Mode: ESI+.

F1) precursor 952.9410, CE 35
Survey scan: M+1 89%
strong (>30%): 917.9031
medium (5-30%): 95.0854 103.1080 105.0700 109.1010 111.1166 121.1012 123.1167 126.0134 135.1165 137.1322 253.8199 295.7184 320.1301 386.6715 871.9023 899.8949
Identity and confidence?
Precursor loses H2O + NH3 to 917.9031. By mass alone: 137.1322 C10H17+, 135.1165 C10H15+, 123.1167 C9H15+, 121.1012 C9H13+, 111.1166 C8H15+, 109.1010 C8H13+, 105.0700 C8H9+, 95.0854 C7H11+. No confident formula. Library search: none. Elutes at 872 s.

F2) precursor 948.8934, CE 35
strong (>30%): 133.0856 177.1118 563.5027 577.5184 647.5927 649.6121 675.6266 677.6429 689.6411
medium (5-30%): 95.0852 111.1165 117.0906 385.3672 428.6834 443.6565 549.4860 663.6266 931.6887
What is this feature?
By mass alone: 117.0906 C6H13O2+, 111.1165 C8H15+, 95.0852 C7H11+. No confident formula. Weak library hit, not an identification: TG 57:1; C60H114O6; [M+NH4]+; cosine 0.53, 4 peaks. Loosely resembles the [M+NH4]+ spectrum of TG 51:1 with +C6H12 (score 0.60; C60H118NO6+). The spectrum may be mixed. Elutes at 871 s.

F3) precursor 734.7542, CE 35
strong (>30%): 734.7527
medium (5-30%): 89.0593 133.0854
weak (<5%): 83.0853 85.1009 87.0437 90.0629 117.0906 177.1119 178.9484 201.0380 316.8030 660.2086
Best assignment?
By mass alone: 117.0906 C6H13O2+, 89.0593 C4H9O2+, 87.0437 C4H7O2+, 85.1009 C6H13+, 83.0853 C6H11+. No confident formula. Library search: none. The spectrum may be mixed. Elutes at 868 s.

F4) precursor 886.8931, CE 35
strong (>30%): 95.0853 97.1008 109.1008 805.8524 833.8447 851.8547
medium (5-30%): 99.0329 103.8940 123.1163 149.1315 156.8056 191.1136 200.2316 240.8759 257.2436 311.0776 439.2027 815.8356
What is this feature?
Precursor loses H2O + NH3 to 851.8547. By mass alone: 149.1315 C11H17+, 123.1163 C9H15+, 109.1008 C8H13+, 97.1008 C7H13+, 95.0853 C7H11+. No confident formula. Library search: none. Elutes at 869 s.

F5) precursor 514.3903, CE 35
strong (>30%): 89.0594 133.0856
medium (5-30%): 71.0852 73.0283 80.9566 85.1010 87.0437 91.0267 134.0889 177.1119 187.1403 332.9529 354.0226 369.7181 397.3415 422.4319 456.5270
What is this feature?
By mass alone: 89.0594 C4H9O2+, 87.0437 C4H7O2+, 85.1010 C6H13+, 73.0283 C3H5O2+, 71.0852 C5H11+. No confident formula. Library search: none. The spectrum may be mixed. Elutes at 870 s.

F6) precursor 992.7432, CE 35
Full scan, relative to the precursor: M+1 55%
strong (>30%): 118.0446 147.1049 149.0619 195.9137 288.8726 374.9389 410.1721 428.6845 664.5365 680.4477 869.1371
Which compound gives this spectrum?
Composition C50H106NO17+; not identified further. This scan alone may not settle the call. Much of the strong signal is not assigned to this ion. Elutes at 868 s.

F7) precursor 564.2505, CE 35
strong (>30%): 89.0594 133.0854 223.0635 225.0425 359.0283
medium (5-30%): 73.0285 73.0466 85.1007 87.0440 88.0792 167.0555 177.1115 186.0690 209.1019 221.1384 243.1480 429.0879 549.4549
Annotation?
By mass alone: 167.0555 C6H7N4O2+, 89.0594 C4H9O2+, 87.0440 C4H7O2+, 85.1007 C6H13+, 73.0285 C3H5O2+. No confident formula. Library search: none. The spectrum may be mixed. Elutes at 869 s.

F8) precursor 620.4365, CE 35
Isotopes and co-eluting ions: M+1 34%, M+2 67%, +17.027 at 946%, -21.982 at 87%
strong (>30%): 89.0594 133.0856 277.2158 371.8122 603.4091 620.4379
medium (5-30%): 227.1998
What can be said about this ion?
[M+NH4]+ of C32H58O10; a weak lead is Igepal CA, CC(C)(C)CC(C)(C)c1ccc(OCCOCCOCCOCCOCCOCCOCCOCCOCCO)cc1 or something close to it. Likely class: Benzene and substituted derivatives. Estimated probability 0.52. Elutes at 863 s.
Peak assignments: m/z 620.4379 C32H62NO10+ precursor; m/z 603.4091 C32H59O10+ (NH3 lost); m/z 277.2158 C18H29O2+; m/z 227.1998 C14H27O2+; m/z 89.0594 C4H9O2+
Candidates for C32H58O10 [M+NH4]+, with the chance of each: Igepal CA, CC(C)(C)CC(C)(C)c1ccc(OCCOCCOCCOCCOCCOCCOCCOCCOCCO)cc1: 39%; CCCCCCCCc1ccc(OCCOCCOCCOCCOCCOCCOCCOCCOCCO)cc1: 6%; something else: 55%

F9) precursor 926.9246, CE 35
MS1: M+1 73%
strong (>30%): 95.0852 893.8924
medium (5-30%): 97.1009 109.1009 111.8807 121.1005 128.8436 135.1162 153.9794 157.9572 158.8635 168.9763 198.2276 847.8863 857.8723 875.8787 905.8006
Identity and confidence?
By mass alone: 135.1162 C10H15+, 121.1005 C9H13+, 109.1009 C8H13+, 97.1009 C7H13+, 95.0852 C7H11+. No confident formula. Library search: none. Elutes at 872 s.

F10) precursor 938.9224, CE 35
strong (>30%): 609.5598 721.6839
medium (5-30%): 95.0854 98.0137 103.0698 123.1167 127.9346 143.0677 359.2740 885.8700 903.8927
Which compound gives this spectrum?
By mass alone: 123.1167 C9H15+, 95.0854 C7H11+. No confident formula. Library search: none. Elutes at 869 s.

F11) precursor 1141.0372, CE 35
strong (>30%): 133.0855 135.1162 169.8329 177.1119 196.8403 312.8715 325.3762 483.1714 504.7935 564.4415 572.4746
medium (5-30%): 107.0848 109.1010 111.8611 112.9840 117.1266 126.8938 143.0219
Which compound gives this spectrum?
By mass alone: 135.1162 C10H15+, 117.1266 C7H17O+, 109.1010 C8H13+, 107.0848 C8H11+. No confident formula. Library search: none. The spectrum may be mixed. Elutes at 863 s.

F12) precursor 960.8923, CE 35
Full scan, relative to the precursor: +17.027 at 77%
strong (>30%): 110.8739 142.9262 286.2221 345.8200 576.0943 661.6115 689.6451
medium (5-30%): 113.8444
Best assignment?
Ion C61H118NO6+, likely [M+NH4]+ of C61H114O6; structure open. Much of the strong signal is not assigned to this ion. Elutes at 866 s.

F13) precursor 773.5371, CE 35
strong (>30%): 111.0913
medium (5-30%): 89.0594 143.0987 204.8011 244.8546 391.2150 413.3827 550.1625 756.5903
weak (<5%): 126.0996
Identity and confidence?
By mass alone: 111.0913 C6H11N2+, 89.0594 C4H9O2+. No confident formula. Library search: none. The spectrum may be mixed. Elutes at 863 s.

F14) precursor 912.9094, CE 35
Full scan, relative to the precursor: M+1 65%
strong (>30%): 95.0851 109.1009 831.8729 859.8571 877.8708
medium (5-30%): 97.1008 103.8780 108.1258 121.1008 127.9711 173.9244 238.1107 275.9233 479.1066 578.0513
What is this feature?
Ion formula probably C61H118NO3+. Estimated probability 0.63. Elutes at 869 s.
Peak assignments: m/z 877.8708 C61H113O2+ (H2O + NH3 lost); m/z 121.1008 C9H13+; m/z 109.1009 C8H13+; m/z 97.1008 C7H13+; m/z 95.0851 C7H11+

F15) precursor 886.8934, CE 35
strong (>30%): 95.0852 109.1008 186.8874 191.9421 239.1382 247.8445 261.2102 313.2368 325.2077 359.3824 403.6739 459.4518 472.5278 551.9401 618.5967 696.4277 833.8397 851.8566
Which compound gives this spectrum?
Precursor loses H2O + NH3 to 851.8566. By mass alone: 109.1008 C8H13+, 95.0852 C7H11+. No confident formula. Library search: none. Elutes at 863 s.

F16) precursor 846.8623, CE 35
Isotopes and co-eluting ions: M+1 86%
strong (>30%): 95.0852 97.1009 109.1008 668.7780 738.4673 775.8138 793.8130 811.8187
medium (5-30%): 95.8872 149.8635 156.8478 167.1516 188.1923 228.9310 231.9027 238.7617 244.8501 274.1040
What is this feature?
Composition C56H112NO3+; not identified further. This scan alone may not settle the call. Elutes at 862 s.

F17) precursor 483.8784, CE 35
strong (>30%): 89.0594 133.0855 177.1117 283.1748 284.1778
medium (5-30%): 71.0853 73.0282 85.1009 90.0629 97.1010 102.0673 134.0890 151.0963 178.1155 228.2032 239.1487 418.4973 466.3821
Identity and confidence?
By mass alone: 151.0963 C6H15O4+, 97.1010 C7H13+, 89.0594 C4H9O2+, 85.1009 C6H13+, 73.0282 C3H5O2+, 71.0853 C5H11+. No confident formula. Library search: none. The spectrum may be mixed. Elutes at 865 s.

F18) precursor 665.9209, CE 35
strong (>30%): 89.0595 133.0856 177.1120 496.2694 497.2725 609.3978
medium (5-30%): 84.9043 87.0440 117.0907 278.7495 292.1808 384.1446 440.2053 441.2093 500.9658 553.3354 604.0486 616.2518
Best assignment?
By mass alone: 117.0907 C6H13O2+, 89.0595 C4H9O2+, 87.0440 C4H7O2+. No confident formula. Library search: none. The spectrum may be mixed. Elutes at 867 s.

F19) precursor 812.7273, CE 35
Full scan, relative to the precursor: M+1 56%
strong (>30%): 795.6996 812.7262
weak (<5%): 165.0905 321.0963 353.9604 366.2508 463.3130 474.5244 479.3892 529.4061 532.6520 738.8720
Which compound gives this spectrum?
Ion formula probably C56H94NO2+. Estimated probability 0.60. Elutes at 870 s.
Peak assignments: m/z 812.7262 C56H94NO2+ precursor; m/z 795.6996 C56H91O2+ (NH3 lost); m/z 165.0905 C10H13O2+

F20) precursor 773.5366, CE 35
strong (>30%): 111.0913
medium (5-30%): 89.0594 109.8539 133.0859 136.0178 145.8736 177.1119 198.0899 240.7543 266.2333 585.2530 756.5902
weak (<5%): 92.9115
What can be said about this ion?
By mass alone: 111.0913 C6H11N2+, 89.0594 C4H9O2+. No confident formula. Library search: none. Elutes at 871 s.

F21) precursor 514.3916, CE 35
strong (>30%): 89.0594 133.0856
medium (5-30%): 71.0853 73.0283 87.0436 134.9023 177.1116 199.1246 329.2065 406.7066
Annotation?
By mass alone: 89.0594 C4H9O2+, 87.0436 C4H7O2+, 73.0283 C3H5O2+, 71.0853 C5H11+. No confident formula. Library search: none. The spectrum may be mixed. Elutes at 866 s.

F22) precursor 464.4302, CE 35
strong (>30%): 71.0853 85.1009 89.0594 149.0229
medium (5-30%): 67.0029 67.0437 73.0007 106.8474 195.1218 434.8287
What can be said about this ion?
By mass alone: 89.0594 C4H9O2+, 85.1009 C6H13+, 71.0853 C5H11+. No confident formula. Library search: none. The spectrum may be mixed. Elutes at 870 s.

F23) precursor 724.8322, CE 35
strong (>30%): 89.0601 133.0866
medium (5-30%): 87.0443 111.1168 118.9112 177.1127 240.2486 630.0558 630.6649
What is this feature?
By mass alone: 111.1168 C8H15+, 87.0443 C4H7O2+. No confident formula. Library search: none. Elutes at 873 s.

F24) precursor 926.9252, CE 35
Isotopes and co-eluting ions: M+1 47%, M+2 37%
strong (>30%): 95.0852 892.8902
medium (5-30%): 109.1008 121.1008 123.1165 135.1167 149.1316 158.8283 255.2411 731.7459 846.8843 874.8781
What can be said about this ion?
By mass alone: 149.1316 C11H17+, 135.1167 C10H15+, 123.1165 C9H15+, 121.1008 C9H13+, 109.1008 C8H13+, 95.0852 C7H11+. No confident formula. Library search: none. Elutes at 871 s.

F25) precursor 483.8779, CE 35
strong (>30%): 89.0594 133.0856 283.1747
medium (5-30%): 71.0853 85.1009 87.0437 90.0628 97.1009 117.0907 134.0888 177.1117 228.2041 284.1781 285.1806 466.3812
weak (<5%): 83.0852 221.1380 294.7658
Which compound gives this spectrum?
By mass alone: 117.0907 C6H13O2+, 97.1009 C7H13+, 89.0594 C4H9O2+, 87.0437 C4H7O2+, 85.1009 C6H13+, 71.0853 C5H11+. No confident formula. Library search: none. The spectrum may be mixed. Elutes at 872 s.

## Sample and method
Sample origin: Homo sapiens
MS platform: Obitrap ID-X Tribrid
Study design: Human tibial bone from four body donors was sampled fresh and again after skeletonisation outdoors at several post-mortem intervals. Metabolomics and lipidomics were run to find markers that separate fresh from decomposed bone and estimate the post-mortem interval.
Time: 219 days post-mortem
Decomposition stage: Skeletonised
Clinical group: deceased body donor
Method: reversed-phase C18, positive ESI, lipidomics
Material: tibial bone
Data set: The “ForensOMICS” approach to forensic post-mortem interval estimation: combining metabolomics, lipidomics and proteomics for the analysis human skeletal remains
